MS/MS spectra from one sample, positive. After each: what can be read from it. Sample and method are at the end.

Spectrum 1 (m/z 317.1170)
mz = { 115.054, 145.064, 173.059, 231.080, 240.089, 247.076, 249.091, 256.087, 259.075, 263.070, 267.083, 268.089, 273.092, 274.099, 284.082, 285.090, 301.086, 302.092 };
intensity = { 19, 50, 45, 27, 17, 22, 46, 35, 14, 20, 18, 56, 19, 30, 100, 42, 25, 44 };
ion = ["C9H7+", "C10H9O+", "C11H9O2+", "C17H11O+ loss of C4H6O2", "", "C17H11O2+ loss of C4H6O", "C17H13O2+ loss of C4H4O", "C19H12O+•", "C18H11O2+ loss of C3H6O", "C17H11O3+ loss of C4H6", "", "C20H12O+•", "C19H13O2+ loss of C2H4O", "C19H14O2+•", "C20H12O2+•", "C20H13O2+ loss of CH4O", "C20H13O3+ loss of CH4", "C20H14O3+•"]
Call: Likely formula C21H16O3 ([M+H]+, ion C21H17O3+). Class: Naphthalenes. This scan alone may not settle the call. Confidence 0.81.
Structure candidates for C21H16O3 [M+H]+, most likely first: 1-(2-hydroxynaphthalen-1-yl)-6-methoxynaphthalen-2-ol, COc1ccc2c(-c3c(O)ccc4ccccc34)c(O)ccc2c1: 0.07; 1-(2-hydroxynaphthalen-1-yl)-3-methoxynaphthalen-2-ol, COc1cc2ccccc2c(-c2c(O)ccc3ccccc23)c1O: 0.03; not listed: 0.90

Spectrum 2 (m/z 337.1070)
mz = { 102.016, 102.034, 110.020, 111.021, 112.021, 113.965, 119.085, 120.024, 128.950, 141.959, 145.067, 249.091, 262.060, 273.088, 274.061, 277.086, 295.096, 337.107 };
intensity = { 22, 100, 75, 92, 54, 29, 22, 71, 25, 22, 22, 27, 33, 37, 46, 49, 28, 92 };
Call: Tentative composition C20H17O5+. The call may need more than this one scan. Some main peaks are unassigned, so the spectrum may be mixed.

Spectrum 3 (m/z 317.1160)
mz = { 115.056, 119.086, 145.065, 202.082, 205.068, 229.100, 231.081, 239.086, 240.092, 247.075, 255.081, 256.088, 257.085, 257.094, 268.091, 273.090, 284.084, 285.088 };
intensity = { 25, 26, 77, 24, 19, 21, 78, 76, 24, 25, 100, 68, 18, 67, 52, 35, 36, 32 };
ion = ["", "C9H11+", "C10H9O+", "", "", "", "C17H11O+ loss of C4H6O2", "C19H11+ loss of C2H6O3", "", "C17H11O2+ loss of C4H6O", "C19H11O+ loss of C2H6O2", "C19H12O+•", "", "", "", "C19H13O2+ loss of C2H4O", "C20H12O2+•", ""]
Call: Likely formula C21H16O3 ([M+H]+, ion C21H17O3+). Class: Naphthalenes. This scan alone may not settle the call. Confidence 0.81.
Structure candidates for C21H16O3 [M+H]+, most likely first: 1-(2-hydroxynaphthalen-1-yl)-6-methoxynaphthalen-2-ol, COc1ccc2c(-c3c(O)ccc4ccccc34)c(O)ccc2c1: 0.07; 1-(2-hydroxynaphthalen-1-yl)-3-methoxynaphthalen-2-ol, COc1cc2ccccc2c(-c2c(O)ccc3ccccc23)c1O: 0.03; not listed: 0.90

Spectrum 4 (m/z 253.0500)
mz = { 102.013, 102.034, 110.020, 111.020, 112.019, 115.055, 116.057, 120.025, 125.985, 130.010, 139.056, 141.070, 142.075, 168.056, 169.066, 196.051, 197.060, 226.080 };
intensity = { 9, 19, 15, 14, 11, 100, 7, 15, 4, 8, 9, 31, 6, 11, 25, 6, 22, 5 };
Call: Ion formula C15H9O4+; adduct and structure open.

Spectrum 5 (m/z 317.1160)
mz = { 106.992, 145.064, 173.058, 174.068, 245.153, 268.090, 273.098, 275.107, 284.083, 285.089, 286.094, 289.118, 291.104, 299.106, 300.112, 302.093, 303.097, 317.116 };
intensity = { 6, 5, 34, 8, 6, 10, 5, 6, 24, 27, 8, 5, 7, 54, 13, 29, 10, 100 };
ion = ["", "C10H9O+", "", "C11H10O2+•", "", "C20H12O+•", "", "C19H15O2+ loss of C2H2O", "C20H12O2+•", "", "", "", "", "C21H15O2+ loss of H2O", "", "C20H14O3+•", "", "precursor"]
Call: Likely formula C21H16O3 ([M+H]+, ion C21H17O3+). Confidence 0.83.
Structure candidates for C21H16O3 [M+H]+, most likely first: 1-(2-hydroxynaphthalen-1-yl)-6-methoxynaphthalen-2-ol, COc1ccc2c(-c3c(O)ccc4ccccc34)c(O)ccc2c1: 0.08; 1-(2-hydroxynaphthalen-1-yl)-3-methoxynaphthalen-2-ol, COc1cc2ccccc2c(-c2c(O)ccc3ccccc23)c1O: 0.04; not listed: 0.88

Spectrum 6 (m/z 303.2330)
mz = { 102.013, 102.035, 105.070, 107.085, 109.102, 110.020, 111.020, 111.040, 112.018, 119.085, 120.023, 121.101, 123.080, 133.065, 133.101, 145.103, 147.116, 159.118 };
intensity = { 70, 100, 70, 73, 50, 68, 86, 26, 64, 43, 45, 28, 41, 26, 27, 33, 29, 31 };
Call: Ion formula C20H31O2+; adduct and structure open. Some main peaks are unassigned, so the spectrum may be mixed.

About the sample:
Sample origin: Fungi
Acquired on: Xevo G2-S QTof
Medium: solid medium
Extract: ethyl acetate, C18 solid phase extraction
Method: reverse phase C18, positive ESI, Xevo G2-S QTof
Material: fungal culture extract
Title: Metabolomic data of fungi from the Brazilian Amazon
